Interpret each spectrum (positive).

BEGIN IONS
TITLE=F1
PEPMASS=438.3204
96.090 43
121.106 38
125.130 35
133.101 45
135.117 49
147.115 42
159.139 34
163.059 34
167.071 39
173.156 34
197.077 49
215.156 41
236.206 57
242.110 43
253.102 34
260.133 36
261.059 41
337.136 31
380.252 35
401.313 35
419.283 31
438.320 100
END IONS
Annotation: Ion formula probably C25H44NO5+. A better scan would help confirm this. Much of the strong signal is not assigned to this ion. tR 5.5 min.

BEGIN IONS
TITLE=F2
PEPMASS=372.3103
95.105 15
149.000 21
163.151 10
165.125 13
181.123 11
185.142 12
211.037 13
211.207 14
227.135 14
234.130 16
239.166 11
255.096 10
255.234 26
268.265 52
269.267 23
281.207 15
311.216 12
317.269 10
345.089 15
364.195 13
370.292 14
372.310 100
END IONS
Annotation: Ion formula probably C21H42NO4+. tR 5.5 min.

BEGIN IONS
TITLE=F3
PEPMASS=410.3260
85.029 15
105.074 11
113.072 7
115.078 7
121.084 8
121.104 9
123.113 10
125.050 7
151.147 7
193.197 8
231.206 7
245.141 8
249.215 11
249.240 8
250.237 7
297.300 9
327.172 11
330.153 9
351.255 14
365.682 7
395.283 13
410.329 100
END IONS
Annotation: Ion formula probably C24H44NO4+. tR 5.8 min.

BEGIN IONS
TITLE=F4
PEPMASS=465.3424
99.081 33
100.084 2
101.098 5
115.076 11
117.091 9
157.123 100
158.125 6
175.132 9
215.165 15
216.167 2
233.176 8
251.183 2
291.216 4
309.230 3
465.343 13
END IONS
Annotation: Likely formula C24H48O8 ([M+H]+, ion C24H49O8+). tR 5.3 min.
Candidates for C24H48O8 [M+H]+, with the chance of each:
  C=CCOCC(C)OCC(C)OCC(C)OCC(C)OCC(C)OCC(C)OCC(C)O (in silico) 0.16
  CCC(C)(C)C(=O)OCC(C)OCC(C)OCC(C)OCC(C)OCC(C)OCC(C)O 0.03
  not listed 0.81
Assigned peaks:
  99.081 C6H11O+
  101.098 C6H13O+
  115.076 C6H11O2+
  117.091 C6H13O2+
  157.123 C9H17O2+
  175.132 C9H19O3+
  215.165 C12H23O3+
  233.176 C12H25O4+
  465.343 C24H49O8+ (precursor)

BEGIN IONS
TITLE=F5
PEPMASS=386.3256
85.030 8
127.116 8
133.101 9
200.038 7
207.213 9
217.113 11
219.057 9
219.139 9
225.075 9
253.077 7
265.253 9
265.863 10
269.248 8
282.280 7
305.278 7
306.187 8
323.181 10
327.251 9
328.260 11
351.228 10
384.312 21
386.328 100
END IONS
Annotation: Ion formula probably C22H44NO4+. A better scan would help confirm this. tR 5.8 min.

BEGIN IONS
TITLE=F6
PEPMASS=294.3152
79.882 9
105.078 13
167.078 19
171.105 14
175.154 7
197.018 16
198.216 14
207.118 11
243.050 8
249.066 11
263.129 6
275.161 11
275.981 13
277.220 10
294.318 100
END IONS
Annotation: Ion formula probably C20H40N+. A better scan would help confirm this. tR 5.5 min.

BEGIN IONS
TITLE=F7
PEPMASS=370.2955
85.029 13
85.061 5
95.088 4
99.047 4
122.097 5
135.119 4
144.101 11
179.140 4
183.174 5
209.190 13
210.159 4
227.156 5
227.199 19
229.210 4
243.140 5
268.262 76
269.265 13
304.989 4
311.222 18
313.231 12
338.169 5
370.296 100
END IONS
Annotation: Ion formula probably C21H40NO4+. tR 5.3 min.
Assigned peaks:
  85.029 C4H5O2+
  122.097 C8H12N+
  144.101 C7H14NO2+
  183.174 C12H23O+ (loss of C9H17NO3)
  209.190 C14H25O+ (loss of C7H15NO3)
  227.199 C14H27O2+ (loss of C7H13NO2)
  268.262 C17H34NO+ (loss of C4H6O3)
  311.222 C18H31O4+ (loss of C3H9N)
  370.296 C21H40NO4+ (precursor)

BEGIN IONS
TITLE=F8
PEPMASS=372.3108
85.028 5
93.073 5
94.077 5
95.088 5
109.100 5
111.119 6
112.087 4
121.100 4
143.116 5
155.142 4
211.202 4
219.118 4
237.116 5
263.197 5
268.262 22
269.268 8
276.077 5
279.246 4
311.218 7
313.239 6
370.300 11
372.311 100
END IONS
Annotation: Ion formula probably C21H42NO4+. A better scan would help confirm this. tR 5.5 min.

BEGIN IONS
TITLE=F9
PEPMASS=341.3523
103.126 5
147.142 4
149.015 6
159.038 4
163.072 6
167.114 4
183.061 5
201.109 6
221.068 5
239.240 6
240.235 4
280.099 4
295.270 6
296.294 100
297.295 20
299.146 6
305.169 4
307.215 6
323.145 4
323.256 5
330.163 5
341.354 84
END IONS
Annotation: Tentatively N-[3-(dimethylamino)propyl]hexadecanamide, CCCCCCCCCCCCCCCC(=O)NCCCN(C)C or a related isomer (C21H44N2O, [M+H]+). A better scan would help confirm this. tR 5.9 min.
Candidates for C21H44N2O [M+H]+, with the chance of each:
  N-[3-(dimethylamino)propyl]hexadecanamide, CCCCCCCCCCCCCCCC(=O)NCCCN(C)C 0.69
  not listed 0.31
Assigned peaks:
  296.294 C19H38NO+ (loss of C2H7N)
  341.354 C21H45N2O+ (precursor)

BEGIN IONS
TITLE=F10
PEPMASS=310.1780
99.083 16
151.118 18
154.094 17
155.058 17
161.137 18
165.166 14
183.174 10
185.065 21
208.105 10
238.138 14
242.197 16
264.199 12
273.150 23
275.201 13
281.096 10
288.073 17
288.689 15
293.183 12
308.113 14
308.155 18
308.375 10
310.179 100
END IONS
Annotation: Ion formula probably C18H25NNaO2+. This ion alone may not settle the call. Much of the strong signal is not assigned to this ion. tR 5.6 min.

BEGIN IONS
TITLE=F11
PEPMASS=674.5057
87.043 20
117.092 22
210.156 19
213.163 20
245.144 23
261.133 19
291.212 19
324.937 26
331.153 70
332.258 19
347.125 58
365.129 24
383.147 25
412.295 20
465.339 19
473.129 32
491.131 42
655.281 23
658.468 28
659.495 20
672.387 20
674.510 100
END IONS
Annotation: Ion formula probably C33H72NO12+. This ion alone may not settle the call. tR 5.3 min.

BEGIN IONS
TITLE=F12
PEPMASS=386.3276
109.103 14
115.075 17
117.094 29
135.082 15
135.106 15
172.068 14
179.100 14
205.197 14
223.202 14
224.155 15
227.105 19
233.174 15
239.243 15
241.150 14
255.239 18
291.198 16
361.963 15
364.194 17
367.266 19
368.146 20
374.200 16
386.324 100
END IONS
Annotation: Ion formula probably C22H44NO4+. A better scan would help confirm this. Much of the strong signal is not assigned to this ion. tR 5.9 min.

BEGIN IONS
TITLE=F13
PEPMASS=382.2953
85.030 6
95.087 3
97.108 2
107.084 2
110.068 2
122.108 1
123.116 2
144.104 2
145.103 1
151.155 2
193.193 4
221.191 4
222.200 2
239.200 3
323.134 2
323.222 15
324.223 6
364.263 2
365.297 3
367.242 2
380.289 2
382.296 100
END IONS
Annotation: Ion formula probably C22H40NO4+. Likely class: Fatty Acyls. tR 5.3 min.
Assigned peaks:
  85.030 C4H5O2+
  95.087 C7H11+
  107.084 C8H11+
  123.116 C9H15+
  145.103 C11H13+
  221.191 C15H25O+ (loss of C7H15NO3)
  239.200 C15H27O2+ (loss of C7H13NO2)
  323.222 C19H31O4+ (loss of C3H9N)
  382.296 C22H40NO4+ (precursor)

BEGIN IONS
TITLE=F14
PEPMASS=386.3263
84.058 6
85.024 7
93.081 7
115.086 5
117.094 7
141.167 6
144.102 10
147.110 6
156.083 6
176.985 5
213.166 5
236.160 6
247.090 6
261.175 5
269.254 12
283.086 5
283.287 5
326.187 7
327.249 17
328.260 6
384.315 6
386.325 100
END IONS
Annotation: Ion formula probably C22H44NO4+. A better scan would help confirm this. tR 5.7 min.

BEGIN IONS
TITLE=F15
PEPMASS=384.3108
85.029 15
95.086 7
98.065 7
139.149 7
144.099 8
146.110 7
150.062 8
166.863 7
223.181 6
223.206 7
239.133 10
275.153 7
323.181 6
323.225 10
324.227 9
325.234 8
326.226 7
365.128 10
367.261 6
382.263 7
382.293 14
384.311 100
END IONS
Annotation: Ion formula probably C22H42NO4+. A better scan would help confirm this. tR 5.5 min.

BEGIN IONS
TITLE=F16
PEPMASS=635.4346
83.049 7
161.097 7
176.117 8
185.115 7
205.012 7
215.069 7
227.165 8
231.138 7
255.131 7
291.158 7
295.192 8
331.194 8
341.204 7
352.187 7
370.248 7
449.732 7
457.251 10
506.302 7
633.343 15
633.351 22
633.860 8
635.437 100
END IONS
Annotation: Ion formula probably C31H64NaO11+. This ion alone may not settle the call. tR 5.8 min.

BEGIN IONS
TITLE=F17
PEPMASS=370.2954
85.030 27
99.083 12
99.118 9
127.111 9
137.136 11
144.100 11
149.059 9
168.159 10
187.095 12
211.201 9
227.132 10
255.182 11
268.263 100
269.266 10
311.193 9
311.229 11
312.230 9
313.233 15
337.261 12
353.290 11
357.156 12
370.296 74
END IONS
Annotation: Ion formula probably C21H40NO4+. A better scan would help confirm this. tR 5.4 min.
Assigned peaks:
  85.030 C4H5O2+
  99.118 C7H15+
  127.111 C8H15O+
  144.100 C7H14NO2+
  149.059 C9H9O2+
  187.095 C9H15O4+ (loss of C12H25N)
  268.263 C17H34NO+ (loss of C4H6O3)
  370.296 C21H40NO4+ (precursor)

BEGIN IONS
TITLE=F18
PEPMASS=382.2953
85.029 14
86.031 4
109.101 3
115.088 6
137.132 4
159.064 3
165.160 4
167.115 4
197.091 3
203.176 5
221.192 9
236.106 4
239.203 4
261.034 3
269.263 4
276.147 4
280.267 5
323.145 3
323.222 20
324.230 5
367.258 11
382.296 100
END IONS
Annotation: Ion formula probably C22H40NO4+. tR 5.2 min.

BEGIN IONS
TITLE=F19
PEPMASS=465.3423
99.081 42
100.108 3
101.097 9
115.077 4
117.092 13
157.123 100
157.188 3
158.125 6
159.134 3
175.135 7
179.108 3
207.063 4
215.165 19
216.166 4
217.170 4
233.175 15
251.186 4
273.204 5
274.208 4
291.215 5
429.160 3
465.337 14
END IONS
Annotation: Likely formula C24H48O8 ([M+H]+, ion C24H49O8+). tR 5.3 min.
Candidates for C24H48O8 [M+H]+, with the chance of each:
  C=CCOCC(C)OCC(C)OCC(C)OCC(C)OCC(C)OCC(C)OCC(C)O (in silico) 0.16
  CCC(C)(C)C(=O)OCC(C)OCC(C)OCC(C)OCC(C)OCC(C)OCC(C)O 0.03
  not listed 0.81
Assigned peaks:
  99.081 C6H11O+
  101.097 C6H13O+
  115.077 C6H11O2+
  117.092 C6H13O2+
  157.123 C9H17O2+
  175.135 C9H19O3+
  215.165 C12H23O3+
  233.175 C12H25O4+
  251.186 C12H27O5+
  273.204 C15H29O4+ (loss of C9H20O4)
  291.215 C15H31O5+ (loss of C9H18O3)

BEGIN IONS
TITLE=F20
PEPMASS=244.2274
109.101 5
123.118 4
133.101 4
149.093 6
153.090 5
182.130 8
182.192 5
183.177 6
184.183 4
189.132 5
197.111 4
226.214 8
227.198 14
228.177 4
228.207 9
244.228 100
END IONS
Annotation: Ion formula probably C14H30NO2+. tR 5.3 min.

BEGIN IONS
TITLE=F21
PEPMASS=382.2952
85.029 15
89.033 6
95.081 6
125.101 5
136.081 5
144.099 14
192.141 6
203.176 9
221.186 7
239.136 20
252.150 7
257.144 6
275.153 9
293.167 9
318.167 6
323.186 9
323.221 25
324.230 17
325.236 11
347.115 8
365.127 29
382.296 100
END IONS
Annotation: Ion formula probably C22H40NO4+. tR 5.3 min.

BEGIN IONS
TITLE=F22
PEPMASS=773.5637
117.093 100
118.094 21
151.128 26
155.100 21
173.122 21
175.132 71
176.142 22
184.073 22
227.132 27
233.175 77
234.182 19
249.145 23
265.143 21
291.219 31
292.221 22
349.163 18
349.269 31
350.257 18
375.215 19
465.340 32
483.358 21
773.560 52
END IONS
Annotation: [M+H]+ of C39H80O14; best candidate, uncertain: CC(O)COC(C)COC(C)COC(C)COC(C)COC(C)COC(C)COC(C)COC(C)COC(C)COC(C)COC(C)COC(C)CO. A better scan would help confirm this. tR 5.8 min.
Candidates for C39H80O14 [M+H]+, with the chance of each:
  CC(O)COC(C)COC(C)COC(C)COC(C)COC(C)COC(C)COC(C)COC(C)COC(C)COC(C)COC(C)COC(C)CO 0.60
  not listed 0.40
Assigned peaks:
  117.093 C6H13O2+
  175.132 C9H19O3+
  233.175 C12H25O4+
  265.143 C15H21O4+
  291.219 C15H31O5+
  465.340 C24H49O8+
  483.358 C24H51O9+
  773.560 C39H81O14+ (precursor)

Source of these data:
Sample origin: Homo sapiens
Instrument: maXis
Study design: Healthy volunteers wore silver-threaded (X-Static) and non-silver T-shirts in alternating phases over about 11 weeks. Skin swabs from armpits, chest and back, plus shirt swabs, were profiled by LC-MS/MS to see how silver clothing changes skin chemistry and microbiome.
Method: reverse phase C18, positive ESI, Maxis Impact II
Clinical group: healthy
Material: skin swab, armpit
Time: Week 9
Data set: Lululemon clothes study
